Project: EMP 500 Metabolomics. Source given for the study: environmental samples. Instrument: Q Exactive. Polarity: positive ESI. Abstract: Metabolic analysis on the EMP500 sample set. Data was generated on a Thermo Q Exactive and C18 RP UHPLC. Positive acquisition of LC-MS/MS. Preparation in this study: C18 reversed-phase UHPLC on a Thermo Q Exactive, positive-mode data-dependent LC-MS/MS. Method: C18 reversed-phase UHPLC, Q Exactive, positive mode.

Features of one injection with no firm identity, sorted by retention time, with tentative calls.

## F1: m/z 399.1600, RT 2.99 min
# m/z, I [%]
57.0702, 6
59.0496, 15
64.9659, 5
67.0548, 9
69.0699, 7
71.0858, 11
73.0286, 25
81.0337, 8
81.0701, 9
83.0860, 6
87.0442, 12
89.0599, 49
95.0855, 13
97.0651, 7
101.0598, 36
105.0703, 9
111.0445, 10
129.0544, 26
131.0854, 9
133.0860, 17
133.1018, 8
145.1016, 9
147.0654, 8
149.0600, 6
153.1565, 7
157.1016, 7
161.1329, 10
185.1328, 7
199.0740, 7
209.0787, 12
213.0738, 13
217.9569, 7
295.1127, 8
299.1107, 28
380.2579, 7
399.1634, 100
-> Likely formula C17H28O9 ([M+Na]+, ion C17H28NaO9+). Confidence 0.89.
Annotated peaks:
  57.0702 C4H9+
  59.0496 C3H7O+
  67.0548 C5H7+
  69.0699 C5H9+
  71.0858 C5H11+
  73.0286 C3H5O2+
  81.0337 C5H5O+
  81.0701 C6H9+
  83.0860 C6H11+
  87.0442 C4H7O2+
  89.0599 C4H9O2+
  95.0855 C7H11+
  97.0651 C6H9O+
  101.0598 C5H9O2+
  105.0703 C8H9+
  111.0445 C6H7O2+
  129.0544 C6H9O3+
  131.0854 C10H11+
  133.0860 C6H13O3+
  133.1018 C10H13+
  145.1016 C11H13+
  147.0654 C6H11O4+
  149.0600 C9H9O2+
  157.1016 C12H13+
  161.1329 C12H17+
  185.1328 C14H17+
  209.0787 C9H14NaO4+
  213.0738 C8H14NaO5+
  299.1107 C12H20NaO7+
  399.1634 C17H28NaO9+ (precursor)

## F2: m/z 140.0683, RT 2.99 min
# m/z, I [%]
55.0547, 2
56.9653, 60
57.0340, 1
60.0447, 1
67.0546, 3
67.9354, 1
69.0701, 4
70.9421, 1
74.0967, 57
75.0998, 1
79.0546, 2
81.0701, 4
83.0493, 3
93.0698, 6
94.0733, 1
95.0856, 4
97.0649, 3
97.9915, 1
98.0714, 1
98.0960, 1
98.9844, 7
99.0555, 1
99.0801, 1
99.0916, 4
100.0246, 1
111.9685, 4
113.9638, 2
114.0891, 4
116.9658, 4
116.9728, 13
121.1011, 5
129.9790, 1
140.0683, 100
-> Tentative composition C5H11NNaO2+. The call may need more than this one scan. Some main peaks are unassigned, so the spectrum may be mixed.

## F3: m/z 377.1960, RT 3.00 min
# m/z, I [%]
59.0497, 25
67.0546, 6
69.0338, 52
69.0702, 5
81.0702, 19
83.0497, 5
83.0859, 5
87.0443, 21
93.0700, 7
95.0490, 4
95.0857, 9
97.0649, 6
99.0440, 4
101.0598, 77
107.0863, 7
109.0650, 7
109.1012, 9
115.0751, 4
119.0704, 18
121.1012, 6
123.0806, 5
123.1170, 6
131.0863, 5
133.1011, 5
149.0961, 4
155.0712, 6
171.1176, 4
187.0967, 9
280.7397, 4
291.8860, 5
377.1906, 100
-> Candidate ion formulas, none certain: C21H29O6+ 0.79. If C21H29O6+: main product ions: 187.0967 C9H15O4+, 171.1176 C13H15+, 155.0712 C8H11O3+, 149.0961 C10H13O+, 133.1011 C10H13+, 131.0863 C10H11+, 123.1170 C9H15+, 123.0806 C8H11O+, 121.1012 C9H13+, 119.0704 C5H11O3+, 115.0751 C6H11O2+, 109.1012 C8H13+, 109.0650 C7H9O+, 107.0863 C8H11+, 101.0598 C5H9O2+, 99.0440 C5H7O2+, 97.0649 C6H9O+, 95.0857 C7H11+, 95.0490 C6H7O+, 93.0700 C7H9+, 87.0443 C4H7O2+, 83.0859 C6H11+, 83.0497 C5H7O+, 81.0702 C6H9+, 69.0702 C5H9+, 69.0338 C4H5O+, 67.0546 C5H7+, 59.0497 C3H7O+. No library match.

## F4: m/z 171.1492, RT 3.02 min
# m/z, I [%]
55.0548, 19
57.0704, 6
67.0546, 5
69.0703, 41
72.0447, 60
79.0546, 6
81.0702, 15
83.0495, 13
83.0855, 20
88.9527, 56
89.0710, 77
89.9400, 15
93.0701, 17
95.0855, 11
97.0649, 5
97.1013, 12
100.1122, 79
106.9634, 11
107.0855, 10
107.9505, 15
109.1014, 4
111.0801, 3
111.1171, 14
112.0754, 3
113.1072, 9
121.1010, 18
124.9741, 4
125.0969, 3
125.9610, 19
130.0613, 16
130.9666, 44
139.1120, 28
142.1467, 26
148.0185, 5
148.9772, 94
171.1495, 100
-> Likely formula C9H18N2O ([M+H]+, ion C9H19N2O+). Confidence 0.87.
Annotated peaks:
  55.0548 C4H7+
  57.0704 C4H9+
  67.0546 C5H7+
  69.0703 C5H9+
  72.0447 C3H6NO+
  79.0546 C6H7+
  81.0702 C6H9+
  83.0495 C5H7O+
  83.0855 C6H11+
  89.0710 C3H9N2O+
  93.0701 C7H9+
  95.0855 C7H11+
  97.0649 C6H9O+
  97.1013 C7H13+
  100.1122 C6H14N+
  107.0855 C8H11+
  111.1171 C8H15+
  113.1072 C6H13N2+
  171.1495 C9H19N2O+ (precursor)
Candidates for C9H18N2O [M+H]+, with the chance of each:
  3-Cyclohexyl-1,1-dimethylurea, CN(C)C(=O)NC1CCCCC1, p=32%
  1-Cyclohexyl-3-ethylurea, CCNC(=O)NC1CCCCC1, p=4%
  something else, p=64%

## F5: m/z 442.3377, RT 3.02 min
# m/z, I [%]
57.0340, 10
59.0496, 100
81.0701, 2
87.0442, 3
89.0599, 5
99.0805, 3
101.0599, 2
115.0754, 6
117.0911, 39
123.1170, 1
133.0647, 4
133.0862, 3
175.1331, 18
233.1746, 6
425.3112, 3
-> Likely PPG (7), CC(O)COC(C)COC(C)COC(C)COC(C)COC(C)COC(C)CO (C21H44O8, [M+NH4]+). Class: Organooxygen compounds. Confidence 0.85.
Annotated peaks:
  57.0340 C3H5O+
  59.0496 C3H7O+
  89.0599 C4H9O2+
  115.0754 C6H11O2+
  117.0911 C6H13O2+
  175.1331 C9H19O3+
  233.1746 C12H25O4+
Candidates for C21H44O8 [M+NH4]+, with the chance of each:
  PPG (7), CC(O)COC(C)COC(C)COC(C)COC(C)COC(C)COC(C)CO, p=85%
  CC(O)COCC(C)OCC(C)OCC(C)OCC(C)OCC(C)OCC(C)O, p=3%
  something else, p=12%

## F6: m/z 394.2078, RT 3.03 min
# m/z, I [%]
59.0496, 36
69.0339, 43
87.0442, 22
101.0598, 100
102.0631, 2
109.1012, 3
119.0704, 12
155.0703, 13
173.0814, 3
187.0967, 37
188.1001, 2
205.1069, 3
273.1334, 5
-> Tentative composition C17H32NO9+. Confidence 0.57.
Annotated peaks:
  59.0496 C3H7O+
  69.0339 C4H5O+
  87.0442 C4H7O2+
  101.0598 C5H9O2+
  119.0704 C5H11O3+
  155.0703 C8H11O3+
  187.0967 C9H15O4+
  273.1334 C13H21O6+
Candidates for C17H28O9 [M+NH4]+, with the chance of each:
  COC(=O)CC(C)OC(=O)CC(C)OC(=O)CC(C)OC(=O)CC(C)O (in silico), p=13%
  something else, p=87%

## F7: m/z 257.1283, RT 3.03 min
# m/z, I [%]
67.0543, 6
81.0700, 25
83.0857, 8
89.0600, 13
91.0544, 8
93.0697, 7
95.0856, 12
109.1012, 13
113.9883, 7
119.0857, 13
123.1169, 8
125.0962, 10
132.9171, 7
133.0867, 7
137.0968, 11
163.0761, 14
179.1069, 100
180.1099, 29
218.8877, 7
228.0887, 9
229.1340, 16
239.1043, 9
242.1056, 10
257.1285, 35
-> Tentative composition C15H17N2O2+. This scan alone may not settle the call. Confidence 0.80.
Annotated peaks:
  67.0543 C5H7+
  81.0700 C6H9+
  83.0857 C6H11+
  91.0544 C7H7+
  93.0697 C7H9+
  95.0856 C7H11+
  109.1012 C8H13+
  119.0857 C9H11+
  125.0962 C8H13O+
  137.0968 C9H13O+
  163.0761 C10H11O2+
  179.1069 C11H15O2+
  229.1340 C14H17N2O+
  257.1285 C15H17N2O2+ (precursor)

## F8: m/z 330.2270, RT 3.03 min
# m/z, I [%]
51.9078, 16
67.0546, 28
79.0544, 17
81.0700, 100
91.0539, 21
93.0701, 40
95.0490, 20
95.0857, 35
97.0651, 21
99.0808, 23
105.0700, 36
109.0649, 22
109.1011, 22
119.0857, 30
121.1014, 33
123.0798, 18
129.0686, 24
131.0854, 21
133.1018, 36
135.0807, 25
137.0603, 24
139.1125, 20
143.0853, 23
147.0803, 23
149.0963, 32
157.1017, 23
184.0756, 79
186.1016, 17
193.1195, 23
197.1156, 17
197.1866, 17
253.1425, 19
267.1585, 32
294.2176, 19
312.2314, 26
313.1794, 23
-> Low-mass fragments fit 157.1017 C12H13+, 139.1125 C9H15O+, 133.1018 C10H13+, 121.1014 C9H13+, 119.0857 C9H11+, 109.1011 C8H13+, 105.0700 C8H9+, 99.0808 C6H11O+, 97.0651 C6H9O+, 95.0857 C7H11+, 93.0701 C7H9+, 91.0539 C7H7+, 81.0700 C6H9+, 79.0544 C6H7+, 67.0546 C5H7+. Often a marker: 91.0539 (benzyl or tropylium); isomers are possible. No confident formula. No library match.

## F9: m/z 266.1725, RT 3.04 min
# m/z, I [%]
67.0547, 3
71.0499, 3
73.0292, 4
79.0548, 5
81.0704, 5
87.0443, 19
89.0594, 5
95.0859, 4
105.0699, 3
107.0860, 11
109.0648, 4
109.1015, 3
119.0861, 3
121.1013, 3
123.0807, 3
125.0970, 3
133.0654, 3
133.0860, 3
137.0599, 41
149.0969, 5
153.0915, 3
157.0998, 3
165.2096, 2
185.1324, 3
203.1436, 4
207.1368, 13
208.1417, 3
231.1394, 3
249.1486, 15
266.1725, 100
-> Tentative composition C13H25NNaO3+. This ion alone may not settle the call. Confidence 0.87.
Annotated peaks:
  67.0547 C5H7+
  71.0499 C4H7O+
  73.0292 C3H5O2+
  79.0548 C6H7+
  81.0704 C6H9+
  87.0443 C4H7O2+
  95.0859 C7H11+
  105.0699 C8H9+
  107.0860 C8H11+
  109.0648 C7H9O+
  109.1015 C8H13+
  119.0861 C9H11+
  121.1013 C9H13+
  123.0807 C8H11O+
  125.0970 C8H13O+
  133.0654 C9H9O+
  137.0599 C8H9O2+
  149.0969 C10H13O+
  153.0915 C9H13O2+
  207.1368 C11H20NaO2+
  266.1725 C13H25NNaO3+ (precursor)

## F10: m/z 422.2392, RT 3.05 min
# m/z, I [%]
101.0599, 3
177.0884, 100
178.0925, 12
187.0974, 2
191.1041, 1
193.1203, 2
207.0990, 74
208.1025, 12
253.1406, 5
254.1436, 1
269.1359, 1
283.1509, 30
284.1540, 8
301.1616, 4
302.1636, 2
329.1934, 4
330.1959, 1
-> Tentative composition C19H36NO9+. This scan alone may not settle the call. Some main peaks are unassigned, so the spectrum may be mixed.

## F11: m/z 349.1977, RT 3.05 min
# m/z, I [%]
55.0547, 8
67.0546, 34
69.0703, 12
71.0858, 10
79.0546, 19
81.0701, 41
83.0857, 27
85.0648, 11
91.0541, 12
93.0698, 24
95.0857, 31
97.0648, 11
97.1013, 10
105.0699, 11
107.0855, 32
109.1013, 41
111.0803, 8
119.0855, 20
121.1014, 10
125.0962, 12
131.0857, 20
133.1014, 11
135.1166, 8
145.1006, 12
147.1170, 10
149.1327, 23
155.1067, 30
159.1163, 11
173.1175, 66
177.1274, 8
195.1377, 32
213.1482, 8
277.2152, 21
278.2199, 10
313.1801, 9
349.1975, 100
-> Tentative composition C18H30NaO5+. Confidence 0.67.
Annotated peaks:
  55.0547 C4H7+
  67.0546 C5H7+
  69.0703 C5H9+
  71.0858 C5H11+
  79.0546 C6H7+
  81.0701 C6H9+
  83.0857 C6H11+
  85.0648 C5H9O+
  91.0541 C7H7+
  93.0698 C7H9+
  95.0857 C7H11+
  97.0648 C6H9O+
  97.1013 C7H13+
  105.0699 C8H9+
  107.0855 C8H11+
  109.1013 C8H13+
  111.0803 C7H11O+
  119.0855 C9H11+
  121.1014 C9H13+
  125.0962 C8H13O+
  131.0857 C10H11+
  133.1014 C10H13+
  135.1166 C10H15+
  145.1006 C11H13+
  147.1170 C11H15+
  149.1327 C11H17+
  155.1067 C9H15O2+
  159.1163 C12H15+
  173.1175 C9H17O3+
  177.1274 C12H17O+
  195.1377 C12H19O2+
  213.1482 C12H21O3+
  349.1975 C18H30NaO5+ (precursor)

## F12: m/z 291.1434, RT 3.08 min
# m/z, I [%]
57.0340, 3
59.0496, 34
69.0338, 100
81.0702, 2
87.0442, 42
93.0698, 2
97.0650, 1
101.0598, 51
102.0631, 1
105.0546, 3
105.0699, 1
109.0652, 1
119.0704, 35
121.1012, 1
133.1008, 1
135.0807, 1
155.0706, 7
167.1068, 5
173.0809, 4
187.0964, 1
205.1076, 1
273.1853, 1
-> [M+H]+ of C13H22O7; best candidate, uncertain: COC(=O)CC(C)OC(=O)CC(C)OC(=O)CC(C)O. Class: Carboxylic acids and derivatives. Confidence 0.54.
Annotated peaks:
  59.0496 C3H7O+
  69.0338 C4H5O+
  87.0442 C4H7O2+
  101.0598 C5H9O2+
  119.0704 C5H11O3+
  155.0706 C8H11O3+
  167.1068 C10H15O2+
  173.0809 C8H13O4+
Candidates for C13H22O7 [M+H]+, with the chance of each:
  COC(=O)CC(C)OC(=O)CC(C)OC(=O)CC(C)O, p=54%
  3-[3-(4-hydroxybutanoyloxy)pentanoyloxy]butanoic acid, CCC(CC(=O)OC(C)CC(=O)O)OC(=O)CCCO, p=4%
  something else, p=42%

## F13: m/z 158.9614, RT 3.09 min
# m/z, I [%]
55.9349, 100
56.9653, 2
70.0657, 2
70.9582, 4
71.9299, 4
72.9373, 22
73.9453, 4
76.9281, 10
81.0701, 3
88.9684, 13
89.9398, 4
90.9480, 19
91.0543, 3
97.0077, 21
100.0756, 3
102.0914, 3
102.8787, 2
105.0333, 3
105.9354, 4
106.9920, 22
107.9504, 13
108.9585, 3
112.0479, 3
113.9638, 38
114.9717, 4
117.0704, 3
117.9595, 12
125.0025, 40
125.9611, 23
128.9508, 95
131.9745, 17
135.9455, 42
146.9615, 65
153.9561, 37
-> Reads as inorganic or metal-containing ion. Confidence 0.80.

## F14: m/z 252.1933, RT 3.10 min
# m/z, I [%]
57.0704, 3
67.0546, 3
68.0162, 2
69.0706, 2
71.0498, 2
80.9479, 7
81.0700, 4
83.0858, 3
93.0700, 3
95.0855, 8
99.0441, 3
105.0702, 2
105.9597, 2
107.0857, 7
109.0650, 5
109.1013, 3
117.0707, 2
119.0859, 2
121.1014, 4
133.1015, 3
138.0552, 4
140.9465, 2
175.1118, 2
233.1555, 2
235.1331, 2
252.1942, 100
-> Likely formula C13H27NO2 ([M+Na]+, ion C13H27NNaO2+). Class: Fatty Acyls. This ion alone may not settle the call. Confidence 0.76.
Annotated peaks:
  57.0704 C4H9+
  67.0546 C5H7+
  69.0706 C5H9+
  71.0498 C4H7O+
  81.0700 C6H9+
  83.0858 C6H11+
  93.0700 C7H9+
  95.0855 C7H11+
  99.0441 C5H7O2+
  105.0702 C8H9+
  107.0857 C8H11+
  109.0650 C7H9O+
  109.1013 C8H13+
  119.0859 C9H11+
  121.1014 C9H13+
  133.1015 C10H13+
  252.1942 C13H27NNaO2+ (precursor)

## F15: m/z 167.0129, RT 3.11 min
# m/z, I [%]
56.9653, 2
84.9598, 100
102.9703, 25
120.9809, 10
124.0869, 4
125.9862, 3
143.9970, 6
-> Probably not a sample metabolite as such: calcium adduct ion, CaC5H7N2O2+. Confidence 0.89.

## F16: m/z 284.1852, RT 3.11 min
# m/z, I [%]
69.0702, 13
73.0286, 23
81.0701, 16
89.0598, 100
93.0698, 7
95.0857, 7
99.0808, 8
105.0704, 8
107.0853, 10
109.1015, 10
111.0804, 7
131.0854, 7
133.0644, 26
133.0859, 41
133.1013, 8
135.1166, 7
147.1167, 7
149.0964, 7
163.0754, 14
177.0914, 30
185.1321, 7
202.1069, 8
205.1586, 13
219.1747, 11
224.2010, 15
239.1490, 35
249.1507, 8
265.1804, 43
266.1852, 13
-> Tentative composition C15H26NO4+. Confidence 0.83.
Annotated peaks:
  69.0702 C5H9+
  73.0286 C3H5O2+
  81.0701 C6H9+
  93.0698 C7H9+
  95.0857 C7H11+
  99.0808 C6H11O+
  105.0704 C8H9+
  107.0853 C8H11+
  109.1015 C8H13+
  111.0804 C7H11O+
  131.0854 C10H11+
  133.0644 C9H9O+
  133.1013 C10H13+
  135.1166 C10H15+
  147.1167 C11H15+
  149.0964 C10H13O+
  185.1321 C14H17+
  202.1069 C9H16NO4+
  205.1586 C14H21O+
